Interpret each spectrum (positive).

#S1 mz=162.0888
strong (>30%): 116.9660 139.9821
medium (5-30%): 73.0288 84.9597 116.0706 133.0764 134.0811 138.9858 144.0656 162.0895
Ion formula C8H13NNaO+; adduct and structure open. This ion alone may not settle the call. Some main peaks are unassigned, so the spectrum may be mixed. Elutes at 130 s.

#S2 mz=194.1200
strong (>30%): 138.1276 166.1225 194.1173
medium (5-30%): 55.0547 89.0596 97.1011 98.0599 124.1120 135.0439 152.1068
Low-mass fragments fit 89.0596 C4H9O2+. Often a marker: 89.0596 (polyethylene glycol unit); isomers are possible. Formula: undetermined. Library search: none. Elutes at 133 s.

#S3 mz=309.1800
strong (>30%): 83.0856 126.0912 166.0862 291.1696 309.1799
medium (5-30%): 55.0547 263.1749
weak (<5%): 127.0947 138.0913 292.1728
Best ion formula, uncertain: C16H25N2O4+. This scan alone may not settle the call. (p = 0.90). Elutes at 134 s.
Peak assignments: m/z 55.0547 C4H7+; m/z 83.0856 C6H11+; m/z 126.0912 C7H12NO+; m/z 166.0862 C9H12NO2+; m/z 263.1749 C15H23N2O2+; m/z 291.1696 C16H23N2O3+; m/z 309.1799 C16H25N2O4+ (precursor)

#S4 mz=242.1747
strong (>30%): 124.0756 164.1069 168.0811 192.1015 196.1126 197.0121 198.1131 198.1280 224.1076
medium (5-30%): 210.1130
Best ion formula, uncertain: C13H24NO3+. Some main peaks are unassigned, so the spectrum may be mixed. Elutes at 133 s.

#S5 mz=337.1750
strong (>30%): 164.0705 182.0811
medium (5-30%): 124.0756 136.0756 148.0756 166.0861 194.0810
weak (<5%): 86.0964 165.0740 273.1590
Ion C17H25N2O5+, likely [M+H]+ of C17H24N2O5; structure open. This scan alone may not settle the call. (p = 0.76). Elutes at 136 s.
Peak assignments: m/z 86.0964 C5H12N+; m/z 124.0756 C7H10NO+; m/z 136.0756 C8H10NO+; m/z 148.0756 C9H10NO+; m/z 164.0705 C9H10NO2+; m/z 166.0861 C9H12NO2+; m/z 182.0811 C9H12NO3+; m/z 194.0810 C10H12NO3+; m/z 273.1590 C16H21N2O2+

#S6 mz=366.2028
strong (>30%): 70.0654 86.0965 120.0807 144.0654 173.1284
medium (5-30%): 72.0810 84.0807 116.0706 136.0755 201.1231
[M+H]+ of C18H27N3O5; a weak lead is Leu-Ser-Phe, CC(C)CC(N)C(=O)NC(CO)C(=O)NC(Cc1ccccc1)C(=O)O or something close to it. Class: Polypeptides. (p = 0.52). Elutes at 131 s.
Peak assignments: m/z 70.0654 C4H8N+; m/z 72.0810 C4H10N+; m/z 84.0807 C5H10N+; m/z 86.0965 C5H12N+; m/z 116.0706 C5H10NO2+; m/z 120.0807 C8H10N+; m/z 136.0755 C8H10NO+; m/z 144.0654 C6H10NO3+; m/z 173.1284 C8H17N2O2+; m/z 201.1231 C9H17N2O3+

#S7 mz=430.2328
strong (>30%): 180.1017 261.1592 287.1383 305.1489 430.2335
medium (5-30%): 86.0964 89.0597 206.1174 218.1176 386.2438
Best ion formula, uncertain: C23H32N3O5+. (p = 0.62). Elutes at 142 s.
Peak assignments: m/z 86.0964 C5H12N+; m/z 180.1017 C10H14NO2+; m/z 206.1174 C12H16NO2+; m/z 218.1176 C13H16NO2+; m/z 261.1592 C15H21N2O2+; m/z 287.1383 C16H19N2O3+; m/z 305.1489 C16H21N2O4+; m/z 386.2438 C22H32N3O3+; m/z 430.2335 C23H32N3O5+ (precursor)

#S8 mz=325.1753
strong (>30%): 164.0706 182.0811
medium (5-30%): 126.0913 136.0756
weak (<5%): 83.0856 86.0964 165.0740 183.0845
Best ion formula, uncertain: C16H25N2O5+. This spectrum alone may not be enough to confirm it. (p = 0.72). Elutes at 134 s.
Peak assignments: m/z 126.0913 C7H12NO+; m/z 136.0756 C8H10NO+; m/z 164.0706 C9H10NO2+; m/z 182.0811 C9H12NO3+

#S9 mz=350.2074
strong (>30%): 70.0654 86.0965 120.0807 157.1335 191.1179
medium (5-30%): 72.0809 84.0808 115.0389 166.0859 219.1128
[M+H]+ of C18H27N3O4; a weak lead is Ala-Phe-Ile, CCC(C)C(NC(=O)C(Cc1ccccc1)NC(=O)C(C)N)C(=O)O or something close to it. (p = 0.51). Elutes at 127 s.
Peak assignments: m/z 70.0654 C4H8N+; m/z 72.0809 C4H10N+; m/z 84.0808 C5H10N+; m/z 86.0965 C5H12N+; m/z 115.0389 C5H7O3+; m/z 120.0807 C8H10N+; m/z 157.1335 C8H17N2O+; m/z 166.0859 C9H12NO2+; m/z 191.1179 C11H15N2O+; m/z 219.1128 C12H15N2O2+
Chance of each structure for C18H27N3O4 [M+H]+: Ala-Phe-Leu, CC(C)CC(NC(=O)C(Cc1ccccc1)NC(=O)C(C)N)C(=O)O 0.16; Ala-Phe-Ile, CCC(C)C(NC(=O)C(Cc1ccccc1)NC(=O)C(C)N)C(=O)O 0.12; not listed 0.72

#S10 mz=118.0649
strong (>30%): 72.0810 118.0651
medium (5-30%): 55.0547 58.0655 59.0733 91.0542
Ion formula C8H8N+; adduct and structure open. Elutes at 133 s.

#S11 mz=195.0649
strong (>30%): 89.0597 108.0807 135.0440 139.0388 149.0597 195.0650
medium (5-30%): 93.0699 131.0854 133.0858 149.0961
Ion formula C10H11O4+; adduct and structure open. Elutes at 136 s.

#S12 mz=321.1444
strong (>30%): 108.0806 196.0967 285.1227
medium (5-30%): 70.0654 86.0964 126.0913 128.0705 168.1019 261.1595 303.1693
Best ion formula, uncertain: C16H21N2O5+. (p = 0.77). Elutes at 138 s.
Peak assignments: m/z 70.0654 C4H8N+; m/z 86.0964 C5H12N+; m/z 108.0806 C7H10N+; m/z 126.0913 C7H12NO+; m/z 128.0705 C6H10NO2+; m/z 168.1019 C9H14NO2+; m/z 196.0967 C10H14NO3+; m/z 285.1227 C16H17N2O3+

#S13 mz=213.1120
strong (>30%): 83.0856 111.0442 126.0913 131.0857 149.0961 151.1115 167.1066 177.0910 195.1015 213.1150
Neutral losses: H2O to 195.1015, 2 H2O to 177.0910, CH2O2 to 167.1066, CH2O2 + H2O to 149.0961. Low-mass fragments fit 149.0961 C10H13O+, 111.0442 C6H7O2+, 83.0856 C6H11+. Formula: undetermined. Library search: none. Elutes at 141 s.

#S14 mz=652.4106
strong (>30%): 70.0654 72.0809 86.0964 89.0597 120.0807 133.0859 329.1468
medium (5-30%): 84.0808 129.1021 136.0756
Best ion formula, uncertain: C28H62NO15+. This scan alone may not settle the call. (p = 0.73). Elutes at 133 s.
Peak assignments: m/z 89.0597 C4H9O2+; m/z 133.0859 C6H13O3+; m/z 329.1468 C15H23NO7+•

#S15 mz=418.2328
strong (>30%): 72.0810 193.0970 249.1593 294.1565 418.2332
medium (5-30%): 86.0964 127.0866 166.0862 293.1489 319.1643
Formula candidates: C22H32N3O5+ (97% of fragment height). If right, neutral C22H31N3O5, [M+H]+. Under C22H32N3O5+: fragment formulas: 319.1643 C17H23N2O4+, 293.1489 C15H21N2O4+, 249.1593 C14H21N2O2+, 193.0970 C10H13N2O2+, 166.0862 C9H12NO2+, 127.0866 C6H11N2O+, 86.0964 C5H12N+, 72.0810 C4H10N+. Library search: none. Elutes at 139 s.

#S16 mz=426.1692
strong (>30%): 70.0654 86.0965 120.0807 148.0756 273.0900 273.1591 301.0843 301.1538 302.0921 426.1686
Low-mass fragments fit 120.0807 C8H10N+, 86.0965 C5H12N+, 70.0654 C4H8N+. Often a marker: 120.0807 (phenylalanine immonium), 86.0965 (leucine or isoleucine immonium), 70.0654 (proline immonium); isomers are possible. Formula candidates: C19H28N3O6S+ (100% of fragment height). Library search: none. Elutes at 126 s.

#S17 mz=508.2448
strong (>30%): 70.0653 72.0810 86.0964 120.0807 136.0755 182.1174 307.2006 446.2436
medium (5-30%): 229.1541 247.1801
Low-mass fragments fit 120.0807 C8H10N+, 86.0964 C5H12N+, 72.0810 C4H10N+, 70.0653 C4H8N+. Often a marker: 120.0807 (phenylalanine immonium), 86.0964 (leucine or isoleucine immonium), 70.0653 (proline immonium); isomers are possible. Formula: undetermined. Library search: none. Elutes at 139 s.

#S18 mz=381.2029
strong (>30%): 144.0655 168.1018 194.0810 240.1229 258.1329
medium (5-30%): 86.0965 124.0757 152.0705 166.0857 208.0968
Likely metal adduct ion. (p = 0.50). Elutes at 140 s.

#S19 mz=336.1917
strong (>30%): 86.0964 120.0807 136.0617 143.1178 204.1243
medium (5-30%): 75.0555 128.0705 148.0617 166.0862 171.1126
Ion C17H26N3O4+, likely [M+H]+ of C17H25N3O4; structure open. (p = 0.95). Elutes at 126 s.
Peak assignments: m/z 75.0555 C2H7N2O+; m/z 86.0964 C5H12N+; m/z 120.0807 C8H10N+; m/z 128.0705 C6H10NO2+; m/z 143.1178 C7H15N2O+; m/z 166.0862 C9H12NO2+; m/z 171.1126 C8H15N2O2+
Chance of each structure for C17H25N3O4 [M+H]+: Gly-Leu-Phe, CC(C)CC(NC(=O)CN)C(=O)NC(Cc1ccccc1)C(=O)O 0.08; Gly-Phe-Leu, CC(C)CC(NC(=O)C(Cc1ccccc1)NC(=O)CN)C(=O)O 0.04; not listed 0.88

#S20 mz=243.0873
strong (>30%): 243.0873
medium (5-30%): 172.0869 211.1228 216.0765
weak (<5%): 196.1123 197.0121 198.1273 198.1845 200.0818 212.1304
Ion formula C12H11N4O2+; adduct and structure open. Elutes at 141 s.

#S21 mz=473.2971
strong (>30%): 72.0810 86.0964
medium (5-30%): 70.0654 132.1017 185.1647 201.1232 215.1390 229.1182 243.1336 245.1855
Ion C22H41N4O7+, likely [M+H]+ of C22H40N4O7; structure open. (p = 0.72). Elutes at 132 s.
Peak assignments: m/z 70.0654 C4H8N+; m/z 72.0810 C4H10N+; m/z 86.0964 C5H12N+; m/z 132.1017 C6H14NO2+; m/z 185.1647 C10H21N2O+; m/z 201.1232 C9H17N2O3+; m/z 215.1390 C10H19N2O3+; m/z 229.1182 C10H17N2O4+; m/z 243.1336 C11H19N2O4+; m/z 245.1855 C12H25N2O3+

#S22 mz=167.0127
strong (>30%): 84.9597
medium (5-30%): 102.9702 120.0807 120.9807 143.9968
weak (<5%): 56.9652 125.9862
Likely inorganic or metal-containing ion. (p = 0.80). Elutes at 127 s.

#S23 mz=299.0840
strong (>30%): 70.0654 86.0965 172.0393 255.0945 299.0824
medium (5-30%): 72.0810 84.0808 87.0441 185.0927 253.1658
Neutral losses: CO2 to 255.0945. Low-mass fragments fit 87.0441 C4H7O2+, 86.0965 C5H12N+, 84.0808 C5H10N+, 72.0810 C4H10N+, 70.0654 C4H8N+. Often a marker: 86.0965 (leucine or isoleucine immonium), 84.0808 (lysine or pipecolate immonium), 70.0654 (proline immonium); isomers are possible. Formula candidates: C16H15N2O2S+ (87% of fragment height). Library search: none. Elutes at 124 s.

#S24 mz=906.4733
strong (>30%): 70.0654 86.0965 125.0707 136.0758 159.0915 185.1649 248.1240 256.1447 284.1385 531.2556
[M+H]+ of C45H63N9O11; a weak lead is CCC(C)C(N)C(=O)NC(C(=O)NC(Cc1ccc(O)cc1)C(=O)N1CCCC1C(=O)NC(Cc1c[nH]c2ccccc12)C(=O)NC(C(=O)NC(CCC(N)=O)C(=O)O)C(C)O)C(C)C or something close to it. Class: Polypeptides. (p = 0.52). Elutes at 141 s.
Peak assignments: m/z 70.0654 C4H8N+; m/z 86.0965 C5H12N+; m/z 125.0707 C6H9N2O+; m/z 136.0758 C8H10NO+; m/z 159.0915 C10H11N2+; m/z 185.1649 C10H21N2O+; m/z 256.1447 C15H18N3O+; m/z 284.1385 C16H18N3O2+
Chance of each structure for C45H63N9O11 [M+H]+: CCC(C)C(N)C(=O)NC(C(=O)NC(Cc1ccc(O)cc1)C(=O)N1CCCC1C(=O)NC(Cc1c[nH]c2ccccc12)C(=O)NC(C(=O)NC(CCC(N)=O)C(=O)O)C(C)O)C(C)C 0.28; CC(C)CC(N)C(=O)NC(C(=O)NC(Cc1ccc(O)cc1)C(=O)N1CCCC1C(=O)NC(Cc1c[nH]c2ccccc12)C(=O)NC(C(=O)NC(CCC(N)=O)C(=O)O)C(C)O)C(C)C (in silico) 0.06; not listed 0.66

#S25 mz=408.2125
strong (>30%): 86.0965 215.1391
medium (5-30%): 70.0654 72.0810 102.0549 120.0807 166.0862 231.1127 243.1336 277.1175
[M+H]+ of C20H29N3O6; a weak lead is Ile-Glu-Phe, CCC(C)C(N)C(=O)NC(CCC(=O)O)C(=O)NC(Cc1ccccc1)C(=O)O or something close to it. (p = 0.52). Elutes at 125 s.
Peak assignments: m/z 70.0654 C4H8N+; m/z 72.0810 C4H10N+; m/z 86.0965 C5H12N+; m/z 102.0549 C4H8NO2+; m/z 120.0807 C8H10N+; m/z 166.0862 C9H12NO2+; m/z 215.1391 C10H19N2O3+; m/z 231.1127 C13H15N2O2+; m/z 243.1336 C11H19N2O4+; m/z 277.1175 C14H17N2O4+
Chance of each structure for C20H29N3O6 [M+H]+: Ile-Glu-Phe, CCC(C)C(N)C(=O)NC(CCC(=O)O)C(=O)NC(Cc1ccccc1)C(=O)O 0.34; Leu-Glu-Phe, CC(C)CC(N)C(=O)NC(CCC(=O)O)C(=O)NC(Cc1ccccc1)C(=O)O 0.09; Glu-Ile-Phe, CCC(C)C(NC(=O)C(N)CCC(=O)O)C(=O)NC(Cc1ccccc1)C(=O)O 0.04; not listed 0.53

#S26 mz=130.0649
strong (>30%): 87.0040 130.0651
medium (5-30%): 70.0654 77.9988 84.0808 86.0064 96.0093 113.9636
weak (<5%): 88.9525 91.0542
Best ion formula, uncertain: C9H8N+. This scan alone may not settle the call. Some main peaks are unassigned, so the spectrum may be mixed. Elutes at 142 s.

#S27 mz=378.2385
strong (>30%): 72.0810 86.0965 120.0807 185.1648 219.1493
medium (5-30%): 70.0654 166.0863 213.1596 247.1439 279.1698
[M+H]+ of C20H31N3O4; a weak lead is Val-Ile-Phe, CCC(C)C(NC(=O)C(N)C(C)C)C(=O)NC(Cc1ccccc1)C(=O)O or something close to it. Class: Polypeptides. (p = 0.52). Elutes at 135 s.
Peak assignments: m/z 70.0654 C4H8N+; m/z 72.0810 C4H10N+; m/z 86.0965 C5H12N+; m/z 120.0807 C8H10N+; m/z 166.0863 C9H12NO2+; m/z 185.1648 C10H21N2O+; m/z 213.1596 C11H21N2O2+; m/z 219.1493 C13H19N2O+; m/z 247.1439 C14H19N2O2+; m/z 279.1698 C15H23N2O3+
Chance of each structure for C20H31N3O4 [M+H]+: Val-Leu-Phe, CC(C)CC(NC(=O)C(N)C(C)C)C(=O)NC(Cc1ccccc1)C(=O)O 0.19; Val-Ile-Phe, CCC(C)C(NC(=O)C(N)C(C)C)C(=O)NC(Cc1ccccc1)C(=O)O 0.08; not listed 0.73

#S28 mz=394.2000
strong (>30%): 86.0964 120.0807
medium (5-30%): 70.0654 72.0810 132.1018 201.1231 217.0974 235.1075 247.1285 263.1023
Low-mass fragments fit 120.0807 C8H10N+, 86.0964 C5H12N+, 72.0810 C4H10N+, 70.0654 C4H8N+. Often a marker: 120.0807 (phenylalanine immonium), 86.0964 (leucine or isoleucine immonium); isomers are possible. Formula: undetermined. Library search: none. Elutes at 130 s.

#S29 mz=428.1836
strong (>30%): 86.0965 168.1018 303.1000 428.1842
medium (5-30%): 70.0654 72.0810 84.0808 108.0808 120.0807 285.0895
Best ion formula, uncertain: C19H30N3O6S+. This ion alone may not settle the call. (p = 0.58). Elutes at 132 s.
Peak assignments: m/z 70.0654 C4H8N+; m/z 72.0810 C4H10N+; m/z 84.0808 C5H10N+; m/z 86.0965 C5H12N+; m/z 108.0808 C7H10N+; m/z 120.0807 C8H10N+; m/z 168.1018 C9H14NO2+; m/z 285.0895 C12H17N2O4S+; m/z 303.1000 C12H19N2O5S+; m/z 428.1842 C19H30N3O6S+ (precursor)

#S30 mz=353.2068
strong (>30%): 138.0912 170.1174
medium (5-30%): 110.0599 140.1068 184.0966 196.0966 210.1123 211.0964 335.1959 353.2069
Ion C18H29N2O5+, likely [M+H]+ of C18H28N2O5; structure open. This scan alone may not settle the call. (p = 0.71). Elutes at 142 s.
Peak assignments: m/z 110.0599 C6H8NO+; m/z 138.0912 C8H12NO+; m/z 140.1068 C8H14NO+; m/z 170.1174 C9H16NO2+; m/z 184.0966 C9H14NO3+; m/z 196.0966 C10H14NO3+; m/z 210.1123 C11H16NO3+; m/z 211.0964 C11H15O4+; m/z 335.1959 C18H27N2O4+; m/z 353.2069 C18H29N2O5+ (precursor)

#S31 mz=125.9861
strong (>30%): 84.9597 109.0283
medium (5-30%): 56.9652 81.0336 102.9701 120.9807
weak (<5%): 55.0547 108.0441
Likely calcium adduct ion: CaC3H4NO2+. (p = 0.65). Elutes at 139 s.

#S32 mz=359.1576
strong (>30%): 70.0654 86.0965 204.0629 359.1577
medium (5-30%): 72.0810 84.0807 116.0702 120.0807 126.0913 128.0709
Low-mass fragments fit 128.0709 C6H10NO2+, 126.0913 C7H12NO+, 120.0807 C8H10N+, 116.0702 C5H10NO2+, 86.0965 C5H12N+, 84.0807 C5H10N+, 72.0810 C4H10N+, 70.0654 C4H8N+. Often a marker: 120.0807 (phenylalanine immonium), 86.0965 (leucine or isoleucine immonium), 84.0807 (lysine or pipecolate immonium); isomers are possible. Formula candidates: C12H28N2O8P+ (92% of fragment height). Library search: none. Elutes at 143 s.

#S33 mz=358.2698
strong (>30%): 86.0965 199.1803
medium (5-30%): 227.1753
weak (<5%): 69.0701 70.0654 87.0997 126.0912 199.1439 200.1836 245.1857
Ion C18H36N3O4+, likely [M+H]+ of C18H35N3O4; structure open. (p = 0.99). Elutes at 131 s.
Peak assignments: m/z 86.0965 C5H12N+; m/z 199.1803 C11H23N2O+; m/z 227.1753 C12H23N2O2+; m/z 245.1857 C12H25N2O3+
Chance of each structure for C18H35N3O4 [M+H]+: Leu-leu-leu, CC(C)CC(N)C(=O)NC(CC(C)C)C(=O)NC(CC(C)C)C(=O)O 0.15; Ile-Ile-Ile, CCC(C)C(N)C(=O)NC(C(=O)NC(C(=O)O)C(C)CC)C(C)CC 0.04; not listed 0.81

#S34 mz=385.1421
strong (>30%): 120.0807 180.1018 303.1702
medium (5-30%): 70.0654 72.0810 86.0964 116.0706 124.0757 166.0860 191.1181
Low-mass fragments fit 124.0757 C7H10NO+, 120.0807 C8H10N+, 116.0706 C5H10NO2+, 86.0964 C5H12N+, 72.0810 C4H10N+, 70.0654 C4H8N+. Often a marker: 120.0807 (phenylalanine immonium), 86.0964 (leucine or isoleucine immonium), 70.0654 (proline immonium); isomers are possible. Formula candidates: C17H25N2O6S+ (94% of fragment height). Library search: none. Elutes at 137 s.

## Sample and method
Source given for the study: environmental samples
MS platform: Q Exactive
Preparation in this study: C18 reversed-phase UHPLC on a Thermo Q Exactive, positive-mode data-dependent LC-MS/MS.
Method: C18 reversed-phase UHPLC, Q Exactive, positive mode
Dataset: EMP 500 Metabolomics
Accession: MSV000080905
